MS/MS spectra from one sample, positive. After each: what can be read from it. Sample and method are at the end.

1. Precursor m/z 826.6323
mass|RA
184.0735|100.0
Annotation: Best ion formula, uncertain: C47H89NO8P+.
Assigned peaks: m/z 184.0735 C5H15NO4P+

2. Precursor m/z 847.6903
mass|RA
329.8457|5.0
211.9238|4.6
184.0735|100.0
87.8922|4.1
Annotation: Likely formula C47H92NO8P ([M+NH4]+, ion C47H96N2O8P+). (p = 0.80).
Assigned peaks: m/z 184.0735 C5H15NO4P+

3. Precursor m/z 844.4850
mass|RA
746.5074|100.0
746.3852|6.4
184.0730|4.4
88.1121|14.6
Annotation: Losses from the precursor: H3PO4 to 746.5074. Low-mass fragments fit 88.1121 C5H14N+.

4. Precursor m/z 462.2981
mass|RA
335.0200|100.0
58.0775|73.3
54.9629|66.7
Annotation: Ion formula C23H45NO6P+; adduct and structure open. Another ion of the same compound would help confirm this.

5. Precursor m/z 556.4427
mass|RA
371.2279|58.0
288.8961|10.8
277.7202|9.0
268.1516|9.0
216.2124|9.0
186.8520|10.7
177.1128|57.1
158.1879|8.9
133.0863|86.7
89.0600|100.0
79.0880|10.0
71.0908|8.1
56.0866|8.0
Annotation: Likely Octaethylene glycol monododecyl ether, CCCCCCCCCCCCOCCOCCOCCOCCOCCOCCOCCOCCO or a close isomer (C28H58O9, [M+NH4]+). (p = 0.73).
Assigned peaks: m/z 371.2279 C16H35O9+ | m/z 177.1128 C8H17O4+ | m/z 133.0863 C6H13O3+ | m/z 89.0600 C4H9O2+
Possible structures for C28H58O9 [M+NH4]+ (probability): Octaethylene glycol monododecyl ether, CCCCCCCCCCCCOCCOCCOCCOCCOCCOCCOCCOCCO: 0.73 | something else: 0.27

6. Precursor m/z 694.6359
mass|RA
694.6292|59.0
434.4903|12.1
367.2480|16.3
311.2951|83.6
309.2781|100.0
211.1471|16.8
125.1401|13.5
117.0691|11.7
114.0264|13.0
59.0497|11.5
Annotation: Candidate ion formulas, none certain: C43H84NO5+ (59% of fragment height). If C43H84NO5+: peaks explained: 367.2480 C21H35O5+, 311.2951 C20H39O2+, 309.2781 C20H37O2+, 117.0691 C9H9+, 59.0497 C3H7O+.

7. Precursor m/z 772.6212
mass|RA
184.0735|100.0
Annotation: Likely formula C44H86NO7P ([M+H]+, ion C44H87NO7P+). (p = 0.84).
Assigned peaks: m/z 184.0735 C5H15NO4P+

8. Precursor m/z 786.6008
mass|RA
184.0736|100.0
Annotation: Ion formula C44H85NO8P+; adduct and structure open. Likely class: Glycerophospholipids. (p = 1.00).
Assigned peaks: m/z 184.0736 C5H15NO4P+

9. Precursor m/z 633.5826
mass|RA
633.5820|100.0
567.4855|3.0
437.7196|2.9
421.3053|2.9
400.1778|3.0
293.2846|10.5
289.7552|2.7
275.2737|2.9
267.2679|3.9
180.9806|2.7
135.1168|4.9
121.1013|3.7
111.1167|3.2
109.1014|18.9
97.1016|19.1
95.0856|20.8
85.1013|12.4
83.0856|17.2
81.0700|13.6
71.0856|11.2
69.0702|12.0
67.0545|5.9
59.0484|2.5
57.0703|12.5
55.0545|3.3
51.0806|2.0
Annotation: Best ion formula, uncertain: C41H77O4+. (p = 0.81).
Assigned peaks: m/z 633.5820 C41H77O4+ (precursor) | m/z 293.2846 C20H37O+ | m/z 275.2737 C20H35+ | m/z 267.2679 C18H35O+ | m/z 135.1168 C10H15+ | m/z 121.1013 C9H13+ | m/z 111.1167 C8H15+ | m/z 109.1014 C8H13+ | m/z 97.1016 C7H13+ | m/z 95.0856 C7H11+ | m/z 85.1013 C6H13+ | m/z 83.0856 C6H11+ | m/z 81.0700 C6H9+ | m/z 71.0856 C5H11+ | m/z 69.0702 C5H9+ | m/z 67.0545 C5H7+ | m/z 59.0484 C3H7O+ | m/z 57.0703 C4H9+ | m/z 55.0545 C4H7+

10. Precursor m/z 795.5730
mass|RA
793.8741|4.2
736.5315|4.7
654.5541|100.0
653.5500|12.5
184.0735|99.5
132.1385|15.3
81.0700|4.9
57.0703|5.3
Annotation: Ion formula C45H81NO8P+; adduct and structure open. What was isolated is the M+1 isotope of that ion. (p = 0.95).

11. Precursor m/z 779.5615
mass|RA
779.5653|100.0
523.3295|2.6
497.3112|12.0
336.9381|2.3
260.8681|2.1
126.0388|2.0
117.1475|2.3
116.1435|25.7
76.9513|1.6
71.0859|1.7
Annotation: Low-mass fragments fit 116.1435 C7H18N+, 71.0859 C5H11+.

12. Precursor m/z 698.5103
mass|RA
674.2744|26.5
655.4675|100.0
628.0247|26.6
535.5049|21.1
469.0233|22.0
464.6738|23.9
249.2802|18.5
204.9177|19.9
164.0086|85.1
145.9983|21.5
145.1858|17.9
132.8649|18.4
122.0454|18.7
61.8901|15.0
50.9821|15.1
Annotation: Probably LPE 32:1, C37H74NO7P, as [M+Na]+. (p = 0.74).
Assigned peaks: m/z 655.4675 C35H69NaO7P+ | m/z 535.5049 C33H68NaO3+ | m/z 164.0086 C2H8NNaO4P+ | m/z 145.9983 C2H6NNaO3P+ | m/z 122.0454 C3H8NO4+

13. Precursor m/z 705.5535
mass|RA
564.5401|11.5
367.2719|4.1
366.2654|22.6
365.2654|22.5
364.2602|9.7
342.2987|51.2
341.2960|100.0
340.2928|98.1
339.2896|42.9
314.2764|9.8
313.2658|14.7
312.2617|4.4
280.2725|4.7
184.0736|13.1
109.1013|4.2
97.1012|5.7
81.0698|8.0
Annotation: Best ion formula, uncertain: C38H78N2O7P+. (p = 0.58).
Assigned peaks: m/z 366.2654 C21H36NO4+ | m/z 364.2602 C18H39NO4P+ | m/z 339.2896 C21H39O3+ | m/z 184.0736 C5H15NO4P+ | m/z 109.1013 C8H13+ | m/z 97.1012 C7H13+ | m/z 81.0698 C6H9+

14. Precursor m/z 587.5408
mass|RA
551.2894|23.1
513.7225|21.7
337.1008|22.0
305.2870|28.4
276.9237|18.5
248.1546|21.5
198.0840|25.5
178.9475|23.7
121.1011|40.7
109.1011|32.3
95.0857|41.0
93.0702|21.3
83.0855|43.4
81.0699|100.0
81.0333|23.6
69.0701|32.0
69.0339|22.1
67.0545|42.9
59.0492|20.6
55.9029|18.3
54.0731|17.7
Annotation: Low-mass fragments fit 121.1011 C9H13+, 109.1011 C8H13+, 95.0857 C7H11+, 93.0702 C7H9+, 83.0855 C6H11+, 81.0699 C6H9+, 69.0701 C5H9+, 69.0339 C4H5O+, 67.0545 C5H7+, 59.0492 C3H7O+. Candidate ion formulas, none certain: C39H71O3+ (61% of fragment height).

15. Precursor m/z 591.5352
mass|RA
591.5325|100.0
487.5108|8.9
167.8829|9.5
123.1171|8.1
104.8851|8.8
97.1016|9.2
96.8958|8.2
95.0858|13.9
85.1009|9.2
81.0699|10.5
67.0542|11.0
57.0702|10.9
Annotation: Best ion formula, uncertain: C38H71O4+. (p = 0.72).
Assigned peaks: m/z 591.5325 C38H71O4+ (precursor) | m/z 123.1171 C9H15+ | m/z 97.1016 C7H13+ | m/z 95.0858 C7H11+ | m/z 85.1009 C6H13+ | m/z 81.0699 C6H9+ | m/z 67.0542 C5H7+ | m/z 57.0702 C4H9+

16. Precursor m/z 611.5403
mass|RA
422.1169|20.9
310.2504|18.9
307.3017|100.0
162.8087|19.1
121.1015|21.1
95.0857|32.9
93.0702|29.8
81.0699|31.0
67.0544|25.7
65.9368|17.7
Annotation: Best ion formula, uncertain: C41H71O3+. Another ion of the same compound would help confirm this. (p = 0.70).
Assigned peaks: m/z 121.1015 C9H13+ | m/z 95.0857 C7H11+ | m/z 93.0702 C7H9+ | m/z 81.0699 C6H9+ | m/z 67.0544 C5H7+

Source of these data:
Species: Homo sapiens
Acquired on: Thermo Q Exactive Orbitrap
Study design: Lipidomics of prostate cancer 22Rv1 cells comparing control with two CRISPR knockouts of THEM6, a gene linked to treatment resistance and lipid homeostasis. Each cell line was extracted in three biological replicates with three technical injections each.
This injection: genotype: wild type control; material: prostate cancer cells; extract: butanol-methanol 1:1; strain: 22Rv1; condition: 22rv1_CTL
Project: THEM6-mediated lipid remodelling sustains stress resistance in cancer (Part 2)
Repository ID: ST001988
